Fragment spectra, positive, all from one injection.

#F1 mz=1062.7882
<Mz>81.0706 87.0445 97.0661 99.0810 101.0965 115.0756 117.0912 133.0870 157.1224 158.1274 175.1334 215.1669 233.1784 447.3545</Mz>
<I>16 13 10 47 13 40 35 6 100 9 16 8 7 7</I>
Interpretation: By mass alone: 157.1224 C9H17O2+, 115.0756 C6H11O2+, 99.0810 C6H11O+. It comes off at 358 s.

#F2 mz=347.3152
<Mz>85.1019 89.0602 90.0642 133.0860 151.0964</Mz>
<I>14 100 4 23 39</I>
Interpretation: Main product ions: 151.0964 C6H15O4+, 85.1019 C6H13+. Likely 2-[2-(2-tetradecoxyethoxy)ethoxy]ethanol, CCCCCCCCCCCCCCOCCOCCOCCO or a close isomer (C20H42O4, [M+H]+). Estimated probability 0.72. It comes off at 358 s.
Possible structures for C20H42O4 [M+H]+ (probability): 2-[2-(2-tetradecoxyethoxy)ethoxy]ethanol, CCCCCCCCCCCCCCOCCOCCOCCO (0.72); something else (0.28)

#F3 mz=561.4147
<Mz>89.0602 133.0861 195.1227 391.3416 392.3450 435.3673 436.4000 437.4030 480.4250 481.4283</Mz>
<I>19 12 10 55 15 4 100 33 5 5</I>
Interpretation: By mass alone: 133.0861 C6H13O3+, 89.0602 C4H9O2+. Possible markers: 89.0602 (polyethylene glycol unit). It comes off at 359 s.

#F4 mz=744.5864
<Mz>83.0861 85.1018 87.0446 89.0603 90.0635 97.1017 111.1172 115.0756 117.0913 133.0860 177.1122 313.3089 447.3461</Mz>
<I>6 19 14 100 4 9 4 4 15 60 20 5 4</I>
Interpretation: [M+NH4]+ of C38H78O12; a weak lead is CCCCCCCCCCCCCCCCOCCOCCOCCOCCOCCOCCOCCOCCOCCOCCOCCO or something close to it. Estimated probability 0.62. It comes off at 359 s.
Possible structures for C38H78O12 [M+NH4]+ (probability): CCCCCCCCCCCCCCCCOCCOCCOCCOCCOCCOCCOCCOCCOCCOCCOCCO (0.62); something else (0.38)

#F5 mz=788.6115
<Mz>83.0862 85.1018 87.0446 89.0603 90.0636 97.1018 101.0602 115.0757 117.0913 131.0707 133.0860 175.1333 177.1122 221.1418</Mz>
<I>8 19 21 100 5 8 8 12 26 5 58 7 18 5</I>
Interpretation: [M+NH4]+ of C40H82O13; a weak lead is CCCCCCCCCCCCCCCCOCCOCCOCCOCCOCCOCCOCCOCCOCCOCCOCCOCCO or something close to it. Class: Organooxygen compounds. Estimated probability 0.52. It comes off at 359 s.
Possible structures for C40H82O13 [M+NH4]+ (probability): CCCCCCCCCCCCCCCCOCCOCCOCCOCCOCCOCCOCCOCCOCCOCCOCCOCCO (0.38); CCCCCCCCC(CCCCCC)COCCOCCOCCOCCOCCOCCOCCOCCOCCOCCOCCOCCO (0.05); CCCCCCCCCCCCC(CC)COCCOCCOCCOCCOCCOCCOCCOCCOCCOCCOCCOCCO (0.04); something else (0.53)

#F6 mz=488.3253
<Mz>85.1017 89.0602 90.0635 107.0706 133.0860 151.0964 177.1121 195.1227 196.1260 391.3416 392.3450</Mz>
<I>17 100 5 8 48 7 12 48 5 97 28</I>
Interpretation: Likely CCCCCCCCCCCCCCOCCOCCOCCOCCOS(=O)(=O)O or a close isomer (C22H46O8S, [M+NH4]+). Estimated probability 0.74. It comes off at 360 s.
Possible structures for C22H46O8S [M+NH4]+ (probability): CCCCCCCCCCCCCCOCCOCCOCCOCCOS(=O)(=O)O (0.74); something else (0.26)

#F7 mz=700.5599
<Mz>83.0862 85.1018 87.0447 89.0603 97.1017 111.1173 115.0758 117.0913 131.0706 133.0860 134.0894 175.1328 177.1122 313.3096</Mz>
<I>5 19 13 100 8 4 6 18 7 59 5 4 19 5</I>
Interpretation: Peaks explained: 133.0860 C6H13O3+, 89.0603 C4H9O2+. [M+NH4]+ of C36H74O11; a weak lead is CCCCCCCCCCCCCCCCOCCOCCOCCOCCOCCOCCOCCOCCOCCOCCO or something close to it. Estimated probability 0.50. It comes off at 360 s.
Possible structures for C36H74O11 [M+NH4]+ (probability): CCCCCCCCCCCCCCCCOCCOCCOCCOCCOCCOCCOCCOCCOCCOCCO (0.50); something else (0.50)

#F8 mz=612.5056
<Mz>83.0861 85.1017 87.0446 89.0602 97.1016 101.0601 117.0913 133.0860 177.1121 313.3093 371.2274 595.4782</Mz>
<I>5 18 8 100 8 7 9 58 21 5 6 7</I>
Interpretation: [M+NH4]+ of C32H66O9; a weak lead is CCCCCCCCCCCCCCCCOCCOCCOCCOCCOCCOCCOCCOCCO or something close to it. Estimated probability 0.54. It comes off at 360 s.
Possible structures for C32H66O9 [M+NH4]+ (probability): CCCCCCCCCCCCCCCCOCCOCCOCCOCCOCCOCCOCCOCCO (0.54); something else (0.46)

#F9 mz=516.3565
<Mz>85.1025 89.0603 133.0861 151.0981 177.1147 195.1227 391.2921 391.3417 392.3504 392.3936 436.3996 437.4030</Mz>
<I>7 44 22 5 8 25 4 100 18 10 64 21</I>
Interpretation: Mass differences fit SO3 to 436.3996. Best ion formula, uncertain: C24H54NO8S+. This spectrum alone may not be enough to confirm it. Estimated probability 0.62. It comes off at 360 s.

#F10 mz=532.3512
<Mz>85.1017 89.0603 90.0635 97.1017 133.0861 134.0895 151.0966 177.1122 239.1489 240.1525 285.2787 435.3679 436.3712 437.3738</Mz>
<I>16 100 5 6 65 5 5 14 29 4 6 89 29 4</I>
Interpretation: [M+NH4]+ of C24H50O9S; a weak lead is CCCCCCCCCCCCCCOCCOCCOCCOCCOCCOS(=O)(=O)O or something close to it. Estimated probability 0.59. It comes off at 361 s.
Possible structures for C24H50O9S [M+NH4]+ (probability): CCCCCCCCCCCCCCOCCOCCOCCOCCOCCOS(=O)(=O)O (0.59); something else (0.41)

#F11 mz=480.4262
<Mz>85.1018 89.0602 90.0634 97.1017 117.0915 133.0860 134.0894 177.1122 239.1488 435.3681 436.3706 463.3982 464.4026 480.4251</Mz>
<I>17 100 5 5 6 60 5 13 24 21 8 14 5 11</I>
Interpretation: Mass differences fit C2H7N to 435.3681. [M+NH4]+ of C26H54O6; a weak lead is 2-[2-[2-[2-(2-hexadecoxyethoxy)ethoxy]ethoxy]ethoxy]ethanol, CCCCCCCCCCCCCCCCOCCOCCOCCOCCOCCO or something close to it. Estimated probability 0.58. It comes off at 362 s.
Possible structures for C26H54O6 [M+NH4]+ (probability): 2-[2-[2-[2-(2-hexadecoxyethoxy)ethoxy]ethoxy]ethoxy]ethanol, CCCCCCCCCCCCCCCCOCCOCCOCCOCCOCCO (0.58); something else (0.42)

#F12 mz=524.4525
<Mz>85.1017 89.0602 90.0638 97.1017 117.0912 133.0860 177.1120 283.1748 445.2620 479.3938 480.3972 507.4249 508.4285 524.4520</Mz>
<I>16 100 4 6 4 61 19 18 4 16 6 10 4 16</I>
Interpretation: Assigned ions: 507.4249 C28H59O7+, 479.3938 C26H55O7+, 283.1748 C12H27O7+, 117.0912 C6H13O2+, 97.1017 C7H13+, 85.1017 C6H13+. [M+NH4]+ of C28H58O7; a weak lead is CCCCCCCCCCCCCCCCOCCOCCOCCOCCOCCOCCO or something close to it. Estimated probability 0.57. It comes off at 362 s.
Possible structures for C28H58O7 [M+NH4]+ (probability): CCCCCCCCCCCCCCCCOCCOCCOCCOCCOCCOCCO (0.57); something else (0.43)

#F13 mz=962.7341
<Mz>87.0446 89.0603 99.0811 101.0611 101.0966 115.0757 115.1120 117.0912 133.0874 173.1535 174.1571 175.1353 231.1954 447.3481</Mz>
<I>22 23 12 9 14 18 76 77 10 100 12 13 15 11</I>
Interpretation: Main product ions: 173.1535 C10H21O2+, 117.0912 C6H13O2+, 115.1120 C7H15O+. Best ion formula, uncertain: C49H104NO16+. Estimated probability 0.50. It comes off at 362 s.
Possible structures for C49H100O16 [M+NH4]+ (probability): CCCCOCC(C)OCC(C)OCC(C)OCC(C)OCC(C)OCC(C)OCC(C)OCC(C)OCC(C)OCC(C)OCC(C)OCC(C)OCC(C)OCC(C)OCC(C)O (in silico) (0.13); something else (0.87)

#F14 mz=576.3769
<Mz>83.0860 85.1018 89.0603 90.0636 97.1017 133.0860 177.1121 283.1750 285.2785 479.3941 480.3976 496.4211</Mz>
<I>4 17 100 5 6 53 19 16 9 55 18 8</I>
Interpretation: [M+NH4]+ of C26H54O10S; a weak lead is CCCCCCCCCCCCCCOCCOCCOCCOCCOCCOCCOS(=O)(=O)O or something close to it. Estimated probability 0.54. It comes off at 362 s.
Possible structures for C26H54O10S [M+NH4]+ (probability): CCCCCCCCCCCCCCOCCOCCOCCOCCOCCOCCOS(=O)(=O)O (0.54); something else (0.46)

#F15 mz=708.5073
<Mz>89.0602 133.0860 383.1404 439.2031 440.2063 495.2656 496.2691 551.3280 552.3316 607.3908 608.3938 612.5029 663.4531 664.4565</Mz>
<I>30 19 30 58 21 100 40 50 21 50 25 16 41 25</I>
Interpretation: By mass alone: 133.0860 C6H13O3+, 89.0602 C4H9O2+. Possible markers: 133.0860 (polyethylene glycol unit), 89.0602 (polyethylene glycol unit). It comes off at 363 s.

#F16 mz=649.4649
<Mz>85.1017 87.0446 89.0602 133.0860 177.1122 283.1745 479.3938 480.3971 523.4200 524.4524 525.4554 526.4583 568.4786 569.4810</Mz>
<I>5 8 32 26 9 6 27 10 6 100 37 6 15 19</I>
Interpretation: By mass alone: 133.0860 C6H13O3+, 89.0602 C4H9O2+, 87.0446 C4H7O2+. Possible markers: 133.0860 (polyethylene glycol unit), 89.0602 (polyethylene glycol unit). It comes off at 363 s.

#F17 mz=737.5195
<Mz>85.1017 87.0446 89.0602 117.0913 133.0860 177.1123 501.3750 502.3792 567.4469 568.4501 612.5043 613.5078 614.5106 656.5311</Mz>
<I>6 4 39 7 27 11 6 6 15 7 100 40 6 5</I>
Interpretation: By mass alone: 133.0860 C6H13O3+, 117.0913 C6H13O2+, 89.0602 C4H9O2+. Possible markers: 133.0860 (polyethylene glycol unit), 89.0602 (polyethylene glycol unit). It comes off at 363 s.

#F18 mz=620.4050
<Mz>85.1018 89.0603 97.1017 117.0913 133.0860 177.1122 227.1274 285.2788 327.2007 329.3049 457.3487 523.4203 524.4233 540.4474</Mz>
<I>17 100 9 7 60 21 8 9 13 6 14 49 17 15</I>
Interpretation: Likely CCCCCCCCCCCCCCOCCOCCOCCOCCOCCOCCOCCOS(=O)(=O)O or a close isomer (C28H58O11S, [M+NH4]+). Estimated probability 0.70. It comes off at 363 s.
Possible structures for C28H58O11S [M+NH4]+ (probability): CCCCCCCCCCCCCCOCCOCCOCCOCCOCCOCCOCCOS(=O)(=O)O (0.70); something else (0.30)

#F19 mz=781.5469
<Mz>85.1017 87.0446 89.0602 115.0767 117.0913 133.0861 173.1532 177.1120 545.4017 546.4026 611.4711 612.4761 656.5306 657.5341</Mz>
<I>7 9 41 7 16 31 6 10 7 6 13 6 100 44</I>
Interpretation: By mass alone: 133.0861 C6H13O3+, 117.0913 C6H13O2+, 89.0602 C4H9O2+. Possible markers: 133.0861 (polyethylene glycol unit), 89.0602 (polyethylene glycol unit). It comes off at 364 s.

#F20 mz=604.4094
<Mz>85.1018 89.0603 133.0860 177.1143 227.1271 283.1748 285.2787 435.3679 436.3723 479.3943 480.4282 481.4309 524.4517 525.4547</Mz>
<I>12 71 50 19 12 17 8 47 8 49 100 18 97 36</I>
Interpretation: Best ion formula, uncertain: C28H62NO10S+. This spectrum alone may not be enough to confirm it. Estimated probability 0.58. It comes off at 364 s.
Possible structures for C28H58O10S [M+NH4]+ (probability): CCCCCCCCCCCCCCCCOCCOCCOCCOCCOCCOCCOS(=O)(=O)O (0.36); something else (0.64)

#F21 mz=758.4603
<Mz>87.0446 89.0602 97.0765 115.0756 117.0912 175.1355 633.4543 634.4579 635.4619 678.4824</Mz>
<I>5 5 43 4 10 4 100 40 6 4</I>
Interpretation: By mass alone: 117.0912 C6H13O2+, 97.0765 C5H9N2+, 87.0446 C4H7O2+. It comes off at 365 s.

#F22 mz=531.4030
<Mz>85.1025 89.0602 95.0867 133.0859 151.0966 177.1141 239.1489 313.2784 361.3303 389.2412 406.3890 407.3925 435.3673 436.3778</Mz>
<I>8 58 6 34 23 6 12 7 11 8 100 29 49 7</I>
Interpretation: By mass alone: 133.0859 C6H13O3+, 89.0602 C4H9O2+. Possible markers: 133.0859 (polyethylene glycol unit), 89.0602 (polyethylene glycol unit). It comes off at 366 s.

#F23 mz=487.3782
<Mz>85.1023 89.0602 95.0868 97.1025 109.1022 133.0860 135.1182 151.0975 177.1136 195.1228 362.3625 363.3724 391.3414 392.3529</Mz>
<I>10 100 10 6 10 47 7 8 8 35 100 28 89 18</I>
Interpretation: By mass alone: 133.0860 C6H13O3+, 89.0602 C4H9O2+. Possible markers: 133.0860 (polyethylene glycol unit), 89.0602 (polyethylene glycol unit). It comes off at 366 s.

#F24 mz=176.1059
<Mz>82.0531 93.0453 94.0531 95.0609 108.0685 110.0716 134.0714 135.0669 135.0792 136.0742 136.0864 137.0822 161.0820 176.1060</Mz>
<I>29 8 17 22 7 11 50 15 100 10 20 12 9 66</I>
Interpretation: By mass alone: 137.0822 C6H9N4+, 134.0714 C7H8N3+, 110.0716 C5H8N3+. It comes off at 366 s.

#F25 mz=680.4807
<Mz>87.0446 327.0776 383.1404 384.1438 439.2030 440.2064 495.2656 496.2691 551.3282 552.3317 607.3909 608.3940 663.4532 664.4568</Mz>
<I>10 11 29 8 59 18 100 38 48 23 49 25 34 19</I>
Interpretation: Likely Tris(2,4-di-tert-butylphenyl)phosphate, CC(C)(C)c1ccc(OP(=O)(Oc2ccc(C(C)(C)C)cc2C(C)(C)C)Oc2ccc(C(C)(C)C)cc2C(C)(C)C)c(C(C)(C)C)c1 (C42H63O4P, [M+NH4]+). Estimated probability 0.85. It comes off at 367 s.
Possible structures for C42H63O4P [M+NH4]+ (probability): Tris(2,4-di-tert-butylphenyl)phosphate, CC(C)(C)c1ccc(OP(=O)(Oc2ccc(C(C)(C)C)cc2C(C)(C)C)Oc2ccc(C(C)(C)C)cc2C(C)(C)C)c(C(C)(C)C)c1 (0.85); something else (0.15)

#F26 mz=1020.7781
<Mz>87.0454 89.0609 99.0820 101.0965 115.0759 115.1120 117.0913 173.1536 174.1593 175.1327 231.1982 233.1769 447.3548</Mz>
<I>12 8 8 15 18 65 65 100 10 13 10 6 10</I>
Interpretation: Best ion formula, uncertain: C52H110NO17+. Estimated probability 0.64. It comes off at 367 s.
Possible structures for C52H106O17 [M+NH4]+ (probability): CCCCOCC(C)OCC(C)OCC(C)OCC(C)OCC(C)OCC(C)OCC(C)OCC(C)OCC(C)OCC(C)OCC(C)OCC(C)OCC(C)OCC(C)OCC(C)OCC(C)O (0.48); something else (0.52)

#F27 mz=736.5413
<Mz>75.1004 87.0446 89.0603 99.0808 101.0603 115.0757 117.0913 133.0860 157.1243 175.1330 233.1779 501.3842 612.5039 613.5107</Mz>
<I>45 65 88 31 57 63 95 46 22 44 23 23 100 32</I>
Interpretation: By mass alone: 117.0913 C6H13O2+, 89.0603 C4H9O2+, 87.0446 C4H7O2+. Possible markers: 89.0603 (polyethylene glycol unit). It comes off at 368 s.

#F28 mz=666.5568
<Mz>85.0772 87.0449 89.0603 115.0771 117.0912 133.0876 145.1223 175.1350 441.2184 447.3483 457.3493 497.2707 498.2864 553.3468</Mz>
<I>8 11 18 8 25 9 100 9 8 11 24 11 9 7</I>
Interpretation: By mass alone: 145.1223 C8H17O2+, 117.0912 C6H13O2+, 89.0603 C4H9O2+. Possible markers: 89.0603 (polyethylene glycol unit). It comes off at 369 s.

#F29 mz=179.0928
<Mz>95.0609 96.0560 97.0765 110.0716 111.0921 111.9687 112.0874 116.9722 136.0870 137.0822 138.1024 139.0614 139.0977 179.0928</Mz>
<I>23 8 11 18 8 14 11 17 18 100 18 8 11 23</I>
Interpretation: Mass differences fit C2H2O to 137.0822, HNCO to 136.0870. Ion C8H11N4O+, likely [M+H]+ of C8H10N4O; structure open. Estimated probability 0.83. It comes off at 369 s.

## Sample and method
Source given for the study: environmental samples
MS platform: Q Exactive
Study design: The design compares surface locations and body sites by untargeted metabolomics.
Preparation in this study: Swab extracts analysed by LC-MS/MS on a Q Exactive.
Material: car surface swab
Area: passenger
Data set: MS Human habitat Group 3
Keywords: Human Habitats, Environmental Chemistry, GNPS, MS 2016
